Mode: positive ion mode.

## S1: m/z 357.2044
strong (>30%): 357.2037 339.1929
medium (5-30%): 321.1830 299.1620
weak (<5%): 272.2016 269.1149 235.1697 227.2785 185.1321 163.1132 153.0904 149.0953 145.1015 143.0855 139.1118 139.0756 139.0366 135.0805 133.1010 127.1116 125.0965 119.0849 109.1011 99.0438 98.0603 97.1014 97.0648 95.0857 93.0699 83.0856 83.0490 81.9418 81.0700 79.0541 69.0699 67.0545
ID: Best ion formula, uncertain: C20H30NaO4+. This scan alone may not settle the call. (p = 0.82). RT = 5.1 min.
Peak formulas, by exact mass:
- 81.0700 = C6H9+
- 95.0857 = C7H11+
- 299.1620 = C17H24NaO3+ loss of C3H6O
- 339.1929 = C20H28NaO3+ loss of H2O
- 357.2037 = C20H30NaO4+ precursor

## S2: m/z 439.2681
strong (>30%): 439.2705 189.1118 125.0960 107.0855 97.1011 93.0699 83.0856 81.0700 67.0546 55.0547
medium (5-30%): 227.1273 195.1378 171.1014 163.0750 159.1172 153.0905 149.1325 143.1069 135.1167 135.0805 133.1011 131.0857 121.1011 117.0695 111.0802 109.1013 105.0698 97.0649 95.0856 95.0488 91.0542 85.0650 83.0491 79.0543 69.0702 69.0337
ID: Best ion formula, uncertain: C24H39O7+. (p = 0.74). RT = 5.1 min.
Peak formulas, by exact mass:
- 55.0547 = C4H7+
- 67.0546 = C5H7+
- 69.0337 = C4H5O+
- 69.0702 = C5H9+
- 79.0543 = C6H7+
- 81.0700 = C6H9+
- 83.0491 = C5H7O+
- 83.0856 = C6H11+
- 85.0650 = C5H9O+
- 91.0542 = C7H7+
- 93.0699 = C7H9+
- 95.0488 = C6H7O+
- 95.0856 = C7H11+
- 97.0649 = C6H9O+
- 97.1011 = C7H13+
- 105.0698 = C8H9+
- 107.0855 = C8H11+
- 109.1013 = C8H13+
- 111.0802 = C7H11O+
- 117.0695 = C9H9+
- 121.1011 = C9H13+
- 125.0960 = C8H13O+
- 131.0857 = C10H11+
- 133.1011 = C10H13+
- 135.0805 = C9H11O+
- 135.1167 = C10H15+
- 143.1069 = C8H15O2+
- 149.1325 = C11H17+
- 153.0905 = C9H13O2+
- 159.1172 = C12H15+
- 163.0750 = C10H11O2+
- 171.1014 = C9H15O3+
- 189.1118 = C9H17O4+
- 195.1378 = C12H19O2+
- 227.1273 = C12H19O4+
- 439.2705 = C24H39O7+ precursor

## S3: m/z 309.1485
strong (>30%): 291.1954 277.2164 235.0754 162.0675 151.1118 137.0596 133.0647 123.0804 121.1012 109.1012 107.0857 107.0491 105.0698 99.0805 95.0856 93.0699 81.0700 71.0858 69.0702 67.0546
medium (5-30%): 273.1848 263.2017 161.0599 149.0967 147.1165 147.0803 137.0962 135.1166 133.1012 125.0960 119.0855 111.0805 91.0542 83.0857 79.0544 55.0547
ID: Best ion formula, uncertain: C20H21O3+. This scan alone may not settle the call. (p = 0.80). RT = 5.2 min.
Peak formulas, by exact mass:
- 55.0547 = C4H7+
- 67.0546 = C5H7+
- 69.0702 = C5H9+
- 71.0858 = C5H11+
- 79.0544 = C6H7+
- 81.0700 = C6H9+
- 83.0857 = C6H11+
- 91.0542 = C7H7+
- 93.0699 = C7H9+
- 95.0856 = C7H11+
- 99.0805 = C6H11O+
- 105.0698 = C8H9+
- 107.0491 = C7H7O+
- 107.0857 = C8H11+
- 109.1012 = C8H13+
- 111.0805 = C7H11O+
- 119.0855 = C9H11+
- 121.1012 = C9H13+
- 123.0804 = C8H11O+
- 125.0960 = C8H13O+
- 133.0647 = C9H9O+
- 133.1012 = C10H13+
- 135.1166 = C10H15+
- 137.0596 = C8H9O2+
- 137.0962 = C9H13O+
- 147.0803 = C10H11O+
- 147.1165 = C11H15+
- 149.0967 = C10H13O+
- 151.1118 = C10H15O+
- 161.0599 = C10H9O2+
- 162.0675 = C10H10O2+•
- 235.0754 = C16H11O2+ loss of C4H10O

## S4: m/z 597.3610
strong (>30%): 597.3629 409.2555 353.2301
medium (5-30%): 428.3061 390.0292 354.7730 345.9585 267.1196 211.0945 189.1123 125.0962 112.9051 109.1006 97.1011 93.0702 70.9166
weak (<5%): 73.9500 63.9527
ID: Likely formula C30H54O10 ([M+Na]+, ion C30H54NaO10+). (p = 0.84). RT = 5.2 min.
Peak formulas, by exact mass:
- 93.0702 = C7H9+
- 97.1011 = C7H13+
- 109.1006 = C8H13+
- 125.0962 = C8H13O+
- 189.1123 = C9H17O4+
- 211.0945 = C9H16NaO4+
- 267.1196 = C12H20NaO5+
- 353.2301 = C18H34NaO5+
- 409.2555 = C21H38NaO6+
- 597.3629 = C30H54NaO10+ precursor

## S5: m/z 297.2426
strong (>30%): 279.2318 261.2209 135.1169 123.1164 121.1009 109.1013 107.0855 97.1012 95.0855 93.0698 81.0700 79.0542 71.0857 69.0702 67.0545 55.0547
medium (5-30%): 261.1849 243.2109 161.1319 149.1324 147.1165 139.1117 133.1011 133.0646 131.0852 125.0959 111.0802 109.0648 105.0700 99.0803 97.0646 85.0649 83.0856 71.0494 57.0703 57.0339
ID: Tentatively the lipid FA 18:1;O2 (C18H34O4, [M+H-H2O]+). (p = 0.54). RT = 5.2 min.
Peak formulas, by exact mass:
- 55.0547 = C4H7+
- 57.0339 = C3H5O+
- 57.0703 = C4H9+
- 67.0545 = C5H7+
- 69.0702 = C5H9+
- 71.0494 = C4H7O+
- 71.0857 = C5H11+
- 79.0542 = C6H7+
- 81.0700 = C6H9+
- 83.0856 = C6H11+
- 85.0649 = C5H9O+
- 93.0698 = C7H9+
- 95.0855 = C7H11+
- 97.0646 = C6H9O+
- 97.1012 = C7H13+
- 99.0803 = C6H11O+
- 105.0700 = C8H9+
- 107.0855 = C8H11+
- 109.0648 = C7H9O+
- 109.1013 = C8H13+
- 111.0802 = C7H11O+
- 121.1009 = C9H13+
- 123.1164 = C9H15+
- 125.0959 = C8H13O+
- 131.0852 = C10H11+
- 133.0646 = C9H9O+
- 133.1011 = C10H13+
- 135.1169 = C10H15+
- 139.1117 = C9H15O+
- 147.1165 = C11H15+
- 149.1324 = C11H17+
- 161.1319 = C12H17+
- 243.2109 = C18H27+ loss of 3 H2O
- 261.2209 = C18H29O+ loss of 2 H2O
- 279.2318 = C18H31O2+ loss of H2O

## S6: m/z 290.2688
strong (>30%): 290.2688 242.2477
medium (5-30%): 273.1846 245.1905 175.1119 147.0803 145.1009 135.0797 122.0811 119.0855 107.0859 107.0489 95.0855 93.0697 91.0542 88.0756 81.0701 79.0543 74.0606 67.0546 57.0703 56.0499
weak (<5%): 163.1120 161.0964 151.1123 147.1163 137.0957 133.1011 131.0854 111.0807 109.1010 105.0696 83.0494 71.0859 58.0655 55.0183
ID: Best ion formula, uncertain: C16H36NO3+. (p = 0.86). RT = 5.2 min.
Peak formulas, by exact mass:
- 55.0183 = C3H3O+
- 56.0499 = C3H6N+
- 57.0703 = C4H9+
- 58.0655 = C3H8N+
- 67.0546 = C5H7+
- 71.0859 = C5H11+
- 74.0606 = C3H8NO+
- 79.0543 = C6H7+
- 81.0701 = C6H9+
- 83.0494 = C5H7O+
- 88.0756 = C4H10NO+
- 91.0542 = C7H7+
- 93.0697 = C7H9+
- 95.0855 = C7H11+
- 105.0696 = C8H9+
- 107.0859 = C8H11+
- 109.1010 = C8H13+
- 111.0807 = C7H11O+
- 119.0855 = C9H11+
- 122.0811 = C4H12NO3+
- 133.1011 = C10H13+
- 137.0957 = C9H13O+
- 147.1163 = C11H15+
- 151.1123 = C10H15O+
- 242.2477 = C15H32NO+ loss of CH4O2
- 290.2688 = C16H36NO3+ precursor
Ranked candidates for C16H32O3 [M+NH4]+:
- hydroxyhexadecanoate, CCCCCCCCCCCCCCC(O)C(=O)O, p=0.09
- 16-hydroxypalmitic acid, O=C(O)CCCCCCCCCCCCCCCO, p=0.06
- not listed, p=0.85

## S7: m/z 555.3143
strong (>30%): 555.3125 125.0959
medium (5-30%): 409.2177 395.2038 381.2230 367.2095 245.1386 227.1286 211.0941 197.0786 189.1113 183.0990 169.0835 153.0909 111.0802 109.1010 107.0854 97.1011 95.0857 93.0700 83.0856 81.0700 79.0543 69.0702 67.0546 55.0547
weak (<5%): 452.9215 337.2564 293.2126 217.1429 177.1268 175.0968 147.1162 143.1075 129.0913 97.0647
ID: Best ion formula, uncertain: C27H48NaO10+. RT = 5.2 min.
Peak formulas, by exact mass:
- 55.0547 = C4H7+
- 67.0546 = C5H7+
- 69.0702 = C5H9+
- 79.0543 = C6H7+
- 81.0700 = C6H9+
- 83.0856 = C6H11+
- 93.0700 = C7H9+
- 95.0857 = C7H11+
- 97.0647 = C6H9O+
- 97.1011 = C7H13+
- 107.0854 = C8H11+
- 109.1010 = C8H13+
- 111.0802 = C7H11O+
- 125.0959 = C8H13O+
- 129.0913 = C7H13O2+
- 143.1075 = C8H15O2+
- 147.1162 = C11H15+
- 153.0909 = C9H13O2+
- 169.0835 = C7H14NaO3+
- 175.0968 = C8H15O4+
- 177.1268 = C12H17O+
- 183.0990 = C8H16NaO3+
- 189.1113 = C9H17O4+
- 197.0786 = C8H14NaO4+
- 211.0941 = C9H16NaO4+
- 217.1429 = C11H21O4+
- 227.1286 = C12H19O4+
- 245.1386 = C12H21O5+
- 367.2095 = C18H32NaO6+
- 395.2038 = C19H32NaO7+
- 555.3125 = C27H48NaO10+ precursor

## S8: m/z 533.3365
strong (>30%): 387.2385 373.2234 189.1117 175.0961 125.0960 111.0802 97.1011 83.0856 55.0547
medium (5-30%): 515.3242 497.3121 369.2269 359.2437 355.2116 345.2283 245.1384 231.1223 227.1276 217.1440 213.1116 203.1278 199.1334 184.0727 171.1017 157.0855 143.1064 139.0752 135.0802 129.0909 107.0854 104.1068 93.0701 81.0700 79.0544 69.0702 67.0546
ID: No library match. Tentative formulas, best first: C26H50N2O7P+, score 0.09. Fragments with one fitting formula: 171.1017 C9H15O3+, 157.0855 C8H13O3+, 143.1064 C8H15O2+, 135.0802 C9H11O+, 129.0909 C7H13O2+, 125.0960 C8H13O+, 111.0802 C7H11O+, 107.0854 C8H11+, 104.1068 C5H14NO+, 97.1011 C7H13+, 93.0701 C7H9+, 83.0856 C6H11+, 81.0700 C6H9+, 79.0544 C6H7+, 69.0702 C5H9+, 67.0546 C5H7+, 55.0547 C4H7+. RT = 5.2 min

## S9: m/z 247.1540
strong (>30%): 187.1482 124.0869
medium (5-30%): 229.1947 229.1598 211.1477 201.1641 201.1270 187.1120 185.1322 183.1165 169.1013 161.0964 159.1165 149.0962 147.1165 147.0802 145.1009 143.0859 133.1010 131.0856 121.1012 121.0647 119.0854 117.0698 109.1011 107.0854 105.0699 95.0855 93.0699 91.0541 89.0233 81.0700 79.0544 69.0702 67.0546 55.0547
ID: Likely formula C12H22O5 ([M+H]+, ion C12H23O5+). This scan alone may not settle the call. (p = 0.83). RT = 5.2 min.
Peak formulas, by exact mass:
- 55.0547 = C4H7+
- 67.0546 = C5H7+
- 69.0702 = C5H9+
- 79.0544 = C6H7+
- 81.0700 = C6H9+
- 89.0233 = C3H5O3+
- 91.0541 = C7H7+
- 93.0699 = C7H9+
- 95.0855 = C7H11+
- 105.0699 = C8H9+
- 107.0854 = C8H11+
- 109.1011 = C8H13+
- 117.0698 = C9H9+
- 119.0854 = C9H11+
- 121.0647 = C8H9O+
- 121.1012 = C9H13+
- 131.0856 = C10H11+
- 133.1010 = C10H13+
- 143.0859 = C11H11+
- 145.1009 = C11H13+
- 147.0802 = C10H11O+
- 147.1165 = C11H15+
- 149.0962 = C10H13O+ loss of C2H10O4
- 161.0964 = C11H13O+ loss of CH10O4
Ranked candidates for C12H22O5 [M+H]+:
- dibutyl (s)-malate, CCCCOC(=O)CC(O)C(=O)OCCCC, p=0.21
- not listed, p=0.79

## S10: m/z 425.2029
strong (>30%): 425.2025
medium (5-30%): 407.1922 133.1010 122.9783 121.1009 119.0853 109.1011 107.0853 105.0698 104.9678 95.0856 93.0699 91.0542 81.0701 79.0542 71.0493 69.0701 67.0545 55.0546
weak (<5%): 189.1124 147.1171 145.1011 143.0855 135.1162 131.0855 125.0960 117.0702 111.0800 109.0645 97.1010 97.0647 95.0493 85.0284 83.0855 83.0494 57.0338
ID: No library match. Tentative formulas, best first: C19H29N4O7+, score 0.54; C18H33O11+, score 0.45. Top candidate: [M+H]+ of C19H28N4O7. Assuming C19H29N4O7+: fragments: 407.1922 C19H27N4O6+, 147.1171 C11H15+, 145.1011 C11H13+, 143.0855 C11H11+, 135.1162 C10H15+, 133.1010 C10H13+, 131.0855 C10H11+, 125.0960 C8H13O+, 121.1009 C9H13+, 119.0853 C9H11+, 117.0702 C9H9+, 111.0800 C7H11O+, 109.1011 C8H13+, 109.0645 C7H9O+, 107.0853 C8H11+, 105.0698 C8H9+, 97.1010 C7H13+, 97.0647 C6H9O+, 95.0856 C7H11+, 95.0493 C6H7O+, 93.0699 C7H9+, 91.0542 C7H7+, 85.0284 C4H5O2+, 83.0855 C6H11+, 83.0494 C5H7O+, 81.0701 C6H9+, 79.0542 C6H7+, 71.0493 C4H7O+, 69.0701 C5H9+, 67.0545 C5H7+, 57.0338 C3H5O+, 55.0546 C4H7+. Neutral losses: H2O to 407.1922. RT = 5.2 min

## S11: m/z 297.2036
strong (>30%): 297.2033
medium (5-30%): 279.2323 261.2212 233.2266 149.1327 135.1166 123.1167 121.1011 109.1010 107.0855 95.0854 93.0698 83.0856 81.0700 79.0544 69.0702 67.0545 57.0703 55.0546
weak (<5%): 243.2104 161.1322 159.1166 147.1164 145.1010 137.1323 133.1009 127.1114 125.0960 119.0851 111.0804 105.0698 99.0802 97.1012 97.0648 91.0540 71.0857
ID: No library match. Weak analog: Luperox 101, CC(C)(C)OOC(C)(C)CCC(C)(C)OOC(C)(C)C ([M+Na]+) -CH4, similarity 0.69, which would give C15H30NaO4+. Tentative formulas, best first: C15H30NaO4+, score 0.09. Fragments with one fitting formula: 127.1114 C8H15O+, 119.0851 C9H11+, 99.0802 C6H11O+, 97.1012 C7H13+, 97.0648 C6H9O+, 95.0854 C7H11+, 93.0698 C7H9+, 91.0540 C7H7+, 83.0856 C6H11+, 81.0700 C6H9+, 79.0544 C6H7+, 71.0857 C5H11+, 69.0702 C5H9+, 67.0545 C5H7+, 57.0703 C4H9+, 55.0546 C4H7+. RT = 5.2 min

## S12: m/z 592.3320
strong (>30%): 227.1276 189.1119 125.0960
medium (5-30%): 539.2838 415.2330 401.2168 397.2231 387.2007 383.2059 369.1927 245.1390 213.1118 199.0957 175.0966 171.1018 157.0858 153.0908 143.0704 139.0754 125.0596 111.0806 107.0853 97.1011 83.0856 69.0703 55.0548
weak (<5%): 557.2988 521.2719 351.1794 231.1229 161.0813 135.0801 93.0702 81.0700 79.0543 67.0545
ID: Best ion formula, uncertain: C28H50NO12+. RT = 5.2 min.
Peak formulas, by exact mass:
- 55.0548 = C4H7+
- 67.0545 = C5H7+
- 69.0703 = C5H9+
- 79.0543 = C6H7+
- 83.0856 = C6H11+
- 97.1011 = C7H13+
- 107.0853 = C8H11+
- 111.0806 = C7H11O+
- 125.0596 = C7H9O2+
- 125.0960 = C8H13O+
- 139.0754 = C8H11O2+
- 143.0704 = C7H11O3+
- 153.0908 = C9H13O2+
- 157.0858 = C8H13O3+
- 171.1018 = C9H15O3+
- 175.0966 = C8H15O4+
- 189.1119 = C9H17O4+
- 199.0957 = C10H15O4+
- 213.1118 = C11H17O4+
- 227.1276 = C12H19O4+
- 245.1390 = C12H21O5+
- 383.2059 = C20H31O7+
- 387.2007 = C19H31O8+
- 397.2231 = C21H33O7+
- 401.2168 = C20H33O8+
- 415.2330 = C21H35O8+
- 539.2838 = C28H43O10+ loss of 2 H2O + NH3

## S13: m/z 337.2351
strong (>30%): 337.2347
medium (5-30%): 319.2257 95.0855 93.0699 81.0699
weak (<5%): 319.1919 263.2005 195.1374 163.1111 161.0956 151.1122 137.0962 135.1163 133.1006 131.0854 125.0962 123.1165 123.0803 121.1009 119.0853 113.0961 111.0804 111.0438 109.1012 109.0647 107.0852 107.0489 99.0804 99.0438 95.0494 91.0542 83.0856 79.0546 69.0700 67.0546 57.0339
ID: Likely formula C18H34O4 ([M+Na]+, ion C18H34NaO4+). This scan alone may not settle the call. (p = 0.75). RT = 5.2 min.
Peak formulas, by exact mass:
- 57.0339 = C3H5O+
- 67.0546 = C5H7+
- 69.0700 = C5H9+
- 79.0546 = C6H7+
- 81.0699 = C6H9+
- 83.0856 = C6H11+
- 91.0542 = C7H7+
- 93.0699 = C7H9+
- 95.0494 = C6H7O+
- 95.0855 = C7H11+
- 99.0438 = C5H7O2+
- 99.0804 = C6H11O+
- 107.0489 = C7H7O+
- 107.0852 = C8H11+
- 109.0647 = C7H9O+
- 109.1012 = C8H13+
- 111.0438 = C6H7O2+
- 111.0804 = C7H11O+
- 113.0961 = C7H13O+
- 119.0853 = C9H11+
- 121.1009 = C9H13+
- 123.0803 = C8H11O+
- 123.1165 = C9H15+
- 125.0962 = C8H13O+
- 131.0854 = C10H11+
- 133.1006 = C10H13+
- 135.1163 = C10H15+
- 137.0962 = C9H13O+
- 151.1122 = C10H15O+
- 161.0956 = C11H13O+
- 163.1111 = C11H15O+
- 195.1374 = C12H19O2+
- 263.2005 = C17H27O2+ loss of CH7NaO2
- 337.2347 = C18H34NaO4+ precursor

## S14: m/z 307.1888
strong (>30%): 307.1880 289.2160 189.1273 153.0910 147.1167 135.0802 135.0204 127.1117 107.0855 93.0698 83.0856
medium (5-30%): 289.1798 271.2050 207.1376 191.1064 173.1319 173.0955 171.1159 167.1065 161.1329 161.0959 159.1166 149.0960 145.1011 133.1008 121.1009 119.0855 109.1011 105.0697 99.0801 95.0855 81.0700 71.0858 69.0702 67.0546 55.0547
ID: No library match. No formula scored well. Fragments with one fitting formula: 173.1319 C13H17+, 159.1166 C12H15+, 149.0960 C10H13O+, 147.1167 C11H15+, 145.1011 C11H13+, 135.0802 C9H11O+, 133.1008 C10H13+, 127.1117 C8H15O+, 121.1009 C9H13+, 119.0855 C9H11+, 109.1011 C8H13+, 107.0855 C8H11+, 105.0697 C8H9+, 99.0801 C6H11O+, 95.0855 C7H11+, 93.0698 C7H9+, 83.0856 C6H11+, 81.0700 C6H9+, 71.0858 C5H11+, 69.0702 C5H9+, 67.0546 C5H7+, 55.0547 C4H7+. RT = 5.3 min

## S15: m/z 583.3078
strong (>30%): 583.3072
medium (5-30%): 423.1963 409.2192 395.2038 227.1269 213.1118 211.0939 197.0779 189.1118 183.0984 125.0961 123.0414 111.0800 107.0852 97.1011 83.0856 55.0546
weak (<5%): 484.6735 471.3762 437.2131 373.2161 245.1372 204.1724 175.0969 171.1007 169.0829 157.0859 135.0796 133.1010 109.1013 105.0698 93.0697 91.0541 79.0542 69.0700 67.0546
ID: Best ion formula, uncertain: C28H48NaO11+. (p = 0.57). RT = 5.3 min.
Peak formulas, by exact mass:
- 55.0546 = C4H7+
- 67.0546 = C5H7+
- 69.0700 = C5H9+
- 79.0542 = C6H7+
- 83.0856 = C6H11+
- 91.0541 = C7H7+
- 93.0697 = C7H9+
- 97.1011 = C7H13+
- 105.0698 = C8H9+
- 107.0852 = C8H11+
- 109.1013 = C8H13+
- 111.0800 = C7H11O+
- 123.0414 = C5H8NaO2+
- 125.0961 = C8H13O+
- 133.1010 = C10H13+
- 135.0796 = C9H11O+
- 157.0859 = C8H13O3+
- 169.0829 = C7H14NaO3+
- 171.1007 = C9H15O3+
- 175.0969 = C8H15O4+
- 183.0984 = C8H16NaO3+
- 189.1118 = C9H17O4+
- 197.0779 = C8H14NaO4+
- 211.0939 = C9H16NaO4+
- 213.1118 = C11H17O4+
- 227.1269 = C12H19O4+
- 395.2038 = C19H32NaO7+
- 409.2192 = C20H34NaO7+
- 437.2131 = C21H34NaO8+
- 583.3072 = C28H48NaO11+ precursor

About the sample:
Source given for the study: environmental samples
Acquired on: Q Exactive
Method: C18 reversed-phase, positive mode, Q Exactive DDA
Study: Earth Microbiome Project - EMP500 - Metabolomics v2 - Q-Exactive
